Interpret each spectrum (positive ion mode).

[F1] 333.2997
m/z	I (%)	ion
315.2319	7
151.0965	55	C6H15O4+
135.1169	6	C10H15+
133.0860	21
121.1016	7
119.0859	12	C9H11+
109.1015	13	C8H13+
107.0859	7	C8H11+
97.1017	9	C7H13+
95.0861	14	C7H11+
89.0603	100
85.1018	60	C6H13+
83.0861	8	C6H11+
81.0705	10	C6H9+
Interpretation: [M+H]+ of C19H40O4; a weak lead is 2-[2-(2-tridecoxyethoxy)ethoxy]ethanol, CCCCCCCCCCCCCOCCOCCOCCO or something close to it. Estimated probability 0.51. It comes off at 10.9 min.
Ranked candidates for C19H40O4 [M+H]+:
- 2-[2-(2-tridecoxyethoxy)ethoxy]ethanol, CCCCCCCCCCCCCOCCOCCOCCO: 18%
- none of these: 82%

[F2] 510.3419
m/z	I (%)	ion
415.2478	69	C25H35O5+
397.2372	100	C25H33O4+
379.2267	49	C25H31O3+
193.0860	40	C11H13O3+
189.1273	25	C13H17O+
187.1480	25	C14H19+
165.0912	25	C10H13O2+
149.0964	32
147.1169	27	C11H15+
147.0806	59	C10H11O+
143.0704	27	C7H11O3+
119.0858	47	C9H11+
105.0703	50	C8H9+
91.0548	25	C7H7+
Interpretation: C28H48NO7+; most likely C28H44O7 as [M+NH4]+. No structure assigned. Estimated probability 0.82. It comes off at 10.9 min.

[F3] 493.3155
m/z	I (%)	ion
415.2476	59	C25H35O5+
397.2371	100	C25H33O4+
379.2265	66	C25H31O3+
193.0860	63	C11H13O3+
189.1275	35	C13H17O+
187.1481	35	C14H19+
171.1168	49	C13H15+
165.0911	35	C10H13O2+
149.0962	42
147.0805	95	C10H11O+
143.0705	39	C7H11O3+
119.0858	80	C9H11+
105.0703	36	C8H9+
91.0547	38	C7H7+
Interpretation: C28H45O7+; most likely C28H44O7 as [M+H]+. No structure assigned. Estimated probability 0.75. It comes off at 11.0 min.

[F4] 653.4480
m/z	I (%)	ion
653.4511	12	precursor
625.4536	32	C33H61N4O7+
472.3415	6
341.2438	16	C18H33N2O4+
327.2281	7	C17H31N2O4+
313.2486	19	C17H33N2O3+
299.2333	6	C16H31N2O3+
285.2169	7	C15H29N2O3+
228.1595	14	C12H22NO3+
154.1594	3
146.1179	3
133.1015	3
100.1126	100	C6H14N+
86.0970	28	C5H12N+
Interpretation: [M+H]+ of C34H60N4O8; a weak lead is Sporidesmolide II, CCC(C)C1N=C(O)C(C(C)C)OC(=O)C(CC(C)C)N(C)C(=O)C(C(C)C)N=C(O)C(C(C)C)OC(=O)C(CC(C)C)N=C1O or something close to it. Estimated probability 0.61. It comes off at 11.0 min.
Ranked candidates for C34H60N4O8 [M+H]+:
- Sporidesmolide II, CCC(C)C1N=C(O)C(C(C)C)OC(=O)C(CC(C)C)N(C)C(=O)C(C(C)C)N=C(O)C(C(C)C)OC(=O)C(CC(C)C)N=C1O: 61%
- CC(C)CC1NC(=O)C(C(C)C)NC(=O)C(C(C)C)OC(=O)C(CC(C)C)N(C)C(=O)C(C(C)C)NC(=O)C(CC(C)C)OC1=O: 8%
- none of these: 31%

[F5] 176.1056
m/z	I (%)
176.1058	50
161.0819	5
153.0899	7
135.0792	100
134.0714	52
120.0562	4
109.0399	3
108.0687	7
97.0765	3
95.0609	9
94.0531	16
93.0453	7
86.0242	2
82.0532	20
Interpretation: Small ions: 134.0714 C7H8N3+. No confident formula. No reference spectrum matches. It comes off at 11.0 min.

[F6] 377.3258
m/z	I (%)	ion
359.2944	30
331.3001	10
195.1227	24	C8H19O5+
135.1172	7	C10H15+
133.0861	34
123.1172	7	C9H15+
123.0810	8
119.0858	7	C9H11+
109.1018	8	C8H13+
107.0860	7	C8H11+
95.0859	13	C7H11+
89.0602	100
85.1018	21	C6H13+
81.0706	8	C6H9+
Interpretation: [M+H]+ of C21H44O5; a weak lead is 2-[2-[2-(2-tridecoxyethoxy)ethoxy]ethoxy]ethanol, CCCCCCCCCCCCCOCCOCCOCCOCCO or something close to it. Likely class: Organooxygen compounds. Estimated probability 0.58. It comes off at 11.1 min.
Ranked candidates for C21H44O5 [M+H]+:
- 2-[2-[2-(2-tridecoxyethoxy)ethoxy]ethoxy]ethanol, CCCCCCCCCCCCCOCCOCCOCCOCCO: 58%
- none of these: 42%

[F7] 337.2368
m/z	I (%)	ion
337.2407	16	precursor
319.2633	4
263.1641	34	C16H23O3+
253.1811	7	C15H25O3+
179.1067	100	C11H15O2+
137.1324	9	C10H17+
123.1178	6	C9H15+
121.1020	5
113.0002	33
109.1018	12	C8H13+
107.0861	6	C8H11+
97.1020	6	C7H13+
95.0862	11	C7H11+
81.0705	9	C6H9+
Interpretation: C20H33O4+; most likely C20H32O4 as [M+H]+. No structure assigned. Estimated probability 0.84. It comes off at 11.1 min.

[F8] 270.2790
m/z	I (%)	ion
270.2792	100	precursor
252.2046	2
229.1198	5
219.7963	2
158.1541	27	C9H20NO+
147.0668	6
145.1013	2
122.1041	2
83.9838	2
Interpretation: C17H36NO+; most likely C17H35NO as [M+H]+. No structure assigned. This scan alone may not settle the call. Estimated probability 0.74. It comes off at 11.2 min.
Ranked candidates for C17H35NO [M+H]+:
- 7-methyl-N-octyloctanamide, CCCCCCCCNC(=O)CCCCCC(C)C: 25%
- Capsi-amide, CC(=O)NCCCCCCCCCCCCC(C)C: 12%
- N-dodecylpentanamide, CCCCCCCCCCCCNC(=O)CCCC: 6%
- N-Methyl hexadecanamide, CCCCCCCCCCCCCCCC(=O)NC: 3%
- none of these: 54%

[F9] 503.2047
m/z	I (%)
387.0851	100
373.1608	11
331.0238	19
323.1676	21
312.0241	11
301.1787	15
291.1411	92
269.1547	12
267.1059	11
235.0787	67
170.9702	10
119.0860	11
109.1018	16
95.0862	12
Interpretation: Small ions: 119.0860 C9H11+, 109.1018 C8H13+, 95.0862 C7H11+. No confident formula. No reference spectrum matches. It comes off at 11.2 min.

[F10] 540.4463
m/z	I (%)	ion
523.4218	9	C28H59O8+
327.2020	10	C14H31O8+
285.2798	5	C18H37O2+
177.1120	14
133.0860	56
117.0916	5	C6H13O2+
111.1173	3
109.1016	3
97.1017	7	C7H13+
95.0862	5	C7H11+
89.0603	100
87.0447	3
85.1018	19	C6H13+
83.0863	5	C6H11+
Interpretation: [M+NH4]+ of C28H58O8; a weak lead is CCCCCCCCCCCCCCOCCOCCOCCOCCOCCOCCOCCO or something close to it. Estimated probability 0.51. It comes off at 11.3 min.
Ranked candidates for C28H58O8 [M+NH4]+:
- CCCCCCCCCCCCCCOCCOCCOCCOCCOCCOCCOCCO: 51%
- none of these: 49%

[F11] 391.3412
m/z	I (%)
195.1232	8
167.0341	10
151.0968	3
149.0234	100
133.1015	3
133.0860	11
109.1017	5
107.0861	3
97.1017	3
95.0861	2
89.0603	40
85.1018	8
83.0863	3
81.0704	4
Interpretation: Composition C22H47O5+; not identified further. It comes off at 11.3 min.

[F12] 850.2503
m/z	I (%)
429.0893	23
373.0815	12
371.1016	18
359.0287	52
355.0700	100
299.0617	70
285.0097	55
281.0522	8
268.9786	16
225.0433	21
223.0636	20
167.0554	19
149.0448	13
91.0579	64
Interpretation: Reads as siloxane background ion. Estimated probability 0.95. It comes off at 11.3 min.

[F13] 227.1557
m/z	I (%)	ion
209.1662	13
191.1794	13	C14H23+
186.0775	8
171.0936	37	C10H16Cl+
135.1169	100	C10H15+
129.0469	15	C7H10Cl+
121.1014	13
109.1017	9	C8H13+
107.0860	20	C8H11+
100.1126	48
97.1016	8	C7H13+
95.0861	29	C7H11+
93.0703	11	C7H9+
83.0861	16	C6H11+
Interpretation: Ion formula probably C14H24Cl+. Estimated probability 0.66. It comes off at 11.4 min.

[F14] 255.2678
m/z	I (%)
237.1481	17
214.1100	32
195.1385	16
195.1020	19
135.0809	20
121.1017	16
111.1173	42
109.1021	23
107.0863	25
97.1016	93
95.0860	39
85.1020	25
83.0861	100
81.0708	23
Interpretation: Ion formula probably C17H35O+. It comes off at 11.8 min.

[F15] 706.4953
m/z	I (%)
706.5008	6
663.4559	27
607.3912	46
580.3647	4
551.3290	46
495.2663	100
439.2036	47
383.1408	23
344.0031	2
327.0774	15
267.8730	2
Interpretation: Ranked ion formulas (unconfirmed): C44H69NO4P+ (score 0.10, explains 93%). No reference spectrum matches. It comes off at 12.4 min.

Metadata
Species named by the depositors: Lingulodinium
Acquired on: Q Exactive
Preparation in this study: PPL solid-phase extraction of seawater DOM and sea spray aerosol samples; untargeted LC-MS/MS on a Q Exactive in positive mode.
Setting: coastal pier, red tide bloom
Method: positive mode
Material: sea spray aerosol (PPL extracted)
Study: Environmental Metabolomics from Red Tide, Spring 2020 at Scripps Pier (San Diego, Southern California), TOM + SSA
